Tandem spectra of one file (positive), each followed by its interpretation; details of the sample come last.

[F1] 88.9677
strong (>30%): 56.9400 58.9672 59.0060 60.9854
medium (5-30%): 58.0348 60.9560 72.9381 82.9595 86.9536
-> Reads as inorganic or metal-containing ion. Confidence 0.80. RT = 708 s

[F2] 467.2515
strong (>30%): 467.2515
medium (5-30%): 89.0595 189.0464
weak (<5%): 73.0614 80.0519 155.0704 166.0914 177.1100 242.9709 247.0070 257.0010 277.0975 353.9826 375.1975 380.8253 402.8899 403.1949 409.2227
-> No annotation. RT = 719 s

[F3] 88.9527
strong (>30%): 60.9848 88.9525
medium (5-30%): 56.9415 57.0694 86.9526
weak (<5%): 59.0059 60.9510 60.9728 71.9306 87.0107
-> Reads as inorganic or metal-containing ion. Confidence 0.80. RT = 720 s

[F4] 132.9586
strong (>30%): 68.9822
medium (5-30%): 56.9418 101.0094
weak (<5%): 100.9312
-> Reads as inorganic or metal-containing ion. Confidence 0.80. RT = 722 s

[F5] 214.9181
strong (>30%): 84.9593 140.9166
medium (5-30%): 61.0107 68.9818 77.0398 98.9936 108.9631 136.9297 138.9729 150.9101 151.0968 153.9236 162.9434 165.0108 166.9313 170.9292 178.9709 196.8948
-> Neutral losses: C2H2O3 to 140.9166. RT = 722 s

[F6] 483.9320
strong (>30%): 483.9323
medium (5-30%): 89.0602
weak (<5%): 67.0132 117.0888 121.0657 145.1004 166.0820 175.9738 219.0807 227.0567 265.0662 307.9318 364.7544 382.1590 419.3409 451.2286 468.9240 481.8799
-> Unknown. RT = 723 s

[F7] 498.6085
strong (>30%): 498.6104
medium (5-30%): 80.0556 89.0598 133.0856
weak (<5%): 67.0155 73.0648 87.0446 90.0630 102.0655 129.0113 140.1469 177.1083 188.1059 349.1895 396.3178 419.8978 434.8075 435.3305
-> Unknown. RT = 730 s

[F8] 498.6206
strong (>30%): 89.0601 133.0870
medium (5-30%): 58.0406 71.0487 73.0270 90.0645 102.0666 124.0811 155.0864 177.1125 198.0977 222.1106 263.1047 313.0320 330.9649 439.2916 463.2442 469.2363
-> No annotation. RT = 732 s

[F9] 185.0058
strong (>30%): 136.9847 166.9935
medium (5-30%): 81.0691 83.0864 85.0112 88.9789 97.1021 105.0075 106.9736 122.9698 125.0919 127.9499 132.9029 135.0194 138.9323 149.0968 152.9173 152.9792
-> Neutral losses: CH4O to 152.9792. RT = 733 s

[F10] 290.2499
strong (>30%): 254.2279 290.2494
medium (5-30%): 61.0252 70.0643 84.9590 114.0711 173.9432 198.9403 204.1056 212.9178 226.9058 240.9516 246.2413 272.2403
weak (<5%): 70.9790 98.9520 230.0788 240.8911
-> Neutral losses: H2O to 272.2403, 2 H2O to 254.2279. RT = 735 s

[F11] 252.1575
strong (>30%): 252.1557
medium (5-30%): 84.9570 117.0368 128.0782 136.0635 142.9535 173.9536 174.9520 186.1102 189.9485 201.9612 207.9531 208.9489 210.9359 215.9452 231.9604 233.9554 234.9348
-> Best ion formula, uncertain: C12H23NNaO3+. This ion alone may not settle the call. Some main peaks are unassigned, so the spectrum may be mixed. RT = 740 s

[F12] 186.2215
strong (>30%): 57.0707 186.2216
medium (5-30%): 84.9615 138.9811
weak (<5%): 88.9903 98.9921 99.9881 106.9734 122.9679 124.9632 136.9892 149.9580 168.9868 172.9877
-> Best ion formula, uncertain: C12H28N+. Class: Organonitrogen compounds. Confidence 0.76. RT = 742 s.
Peaks:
- 57.0707 C4H9+
- 186.2216 C12H28N+ (precursor)

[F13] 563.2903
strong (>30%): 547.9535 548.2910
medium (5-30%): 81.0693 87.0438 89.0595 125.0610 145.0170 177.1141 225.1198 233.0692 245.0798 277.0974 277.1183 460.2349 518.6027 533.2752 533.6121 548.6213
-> Unknown. RT = 744 s

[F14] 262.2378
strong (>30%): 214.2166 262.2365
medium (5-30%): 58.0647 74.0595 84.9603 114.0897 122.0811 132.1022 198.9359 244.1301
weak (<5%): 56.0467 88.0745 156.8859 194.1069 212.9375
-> Ranked ion formulas (unconfirmed): C14H32NO3+ (score 0.31, explains 47%). RT = 750 s

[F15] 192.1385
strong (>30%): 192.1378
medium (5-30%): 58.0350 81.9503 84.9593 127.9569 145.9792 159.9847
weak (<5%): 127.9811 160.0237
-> Best ion formula, uncertain: C12H18NO+. RT = 753 s

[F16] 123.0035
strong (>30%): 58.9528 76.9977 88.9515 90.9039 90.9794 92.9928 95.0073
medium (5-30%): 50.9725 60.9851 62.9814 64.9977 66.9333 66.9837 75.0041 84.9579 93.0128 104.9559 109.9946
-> Neutral losses: CO to 95.0073, CH2O to 92.9928, CH2O2 to 76.9977, C2H4O2 to 62.9814. RT = 755 s

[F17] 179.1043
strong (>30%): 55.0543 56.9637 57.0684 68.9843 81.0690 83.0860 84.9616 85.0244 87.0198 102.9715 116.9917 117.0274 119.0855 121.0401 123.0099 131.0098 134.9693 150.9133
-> Unknown. RT = 755 s

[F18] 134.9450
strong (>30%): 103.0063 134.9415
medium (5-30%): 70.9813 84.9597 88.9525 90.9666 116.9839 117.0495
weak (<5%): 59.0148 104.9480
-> Reads as inorganic or metal-containing ion. Confidence 0.80. RT = 761 s

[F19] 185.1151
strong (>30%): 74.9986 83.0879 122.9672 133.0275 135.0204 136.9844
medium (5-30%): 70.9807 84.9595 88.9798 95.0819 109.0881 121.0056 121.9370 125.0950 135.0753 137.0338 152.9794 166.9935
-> No annotation. RT = 769 s

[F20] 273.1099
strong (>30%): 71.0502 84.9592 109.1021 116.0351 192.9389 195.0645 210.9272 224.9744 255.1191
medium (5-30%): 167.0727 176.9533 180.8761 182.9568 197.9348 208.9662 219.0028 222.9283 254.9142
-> No confident match or formula. RT = 770 s

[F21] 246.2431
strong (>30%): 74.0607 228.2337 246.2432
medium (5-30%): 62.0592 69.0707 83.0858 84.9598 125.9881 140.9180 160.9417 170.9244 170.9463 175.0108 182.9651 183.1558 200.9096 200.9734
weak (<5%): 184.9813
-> Likely formula C14H31NO2 ([M+H]+, ion C14H32NO2+). Confidence 0.83. RT = 773 s.
Peaks:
- 62.0592 C2H8NO+
- 69.0707 C5H9+
- 74.0607 C3H8NO+
- 83.0858 C6H11+
- 228.2337 C14H30NO+ (loss of H2O)
- 246.2432 C14H32NO2+ (precursor)

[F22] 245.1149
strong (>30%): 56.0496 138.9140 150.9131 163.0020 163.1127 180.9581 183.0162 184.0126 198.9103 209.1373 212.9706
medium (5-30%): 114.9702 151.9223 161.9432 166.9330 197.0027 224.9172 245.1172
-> Neutral losses: HCl to 209.1373. RT = 774 s

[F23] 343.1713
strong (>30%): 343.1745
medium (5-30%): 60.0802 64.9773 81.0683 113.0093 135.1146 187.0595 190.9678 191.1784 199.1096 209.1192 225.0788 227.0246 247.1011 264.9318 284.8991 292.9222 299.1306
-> Unknown. RT = 774 s

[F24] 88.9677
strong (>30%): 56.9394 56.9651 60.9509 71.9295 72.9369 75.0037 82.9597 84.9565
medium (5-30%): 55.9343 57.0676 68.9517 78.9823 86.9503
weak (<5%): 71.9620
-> Reads as inorganic or metal-containing ion. A better scan would help confirm this. Confidence 0.72. RT = 777 s

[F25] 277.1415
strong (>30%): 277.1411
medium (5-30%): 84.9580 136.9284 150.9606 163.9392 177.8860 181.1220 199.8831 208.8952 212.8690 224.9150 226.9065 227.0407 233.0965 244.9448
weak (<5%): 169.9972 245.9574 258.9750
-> Composition C14H22NaO4+; not identified further. This ion alone may not settle the call. RT = 779 s

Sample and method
Instrument: 6545 Q-TOF LC/MS
Sample metadata: run type: blank
Project: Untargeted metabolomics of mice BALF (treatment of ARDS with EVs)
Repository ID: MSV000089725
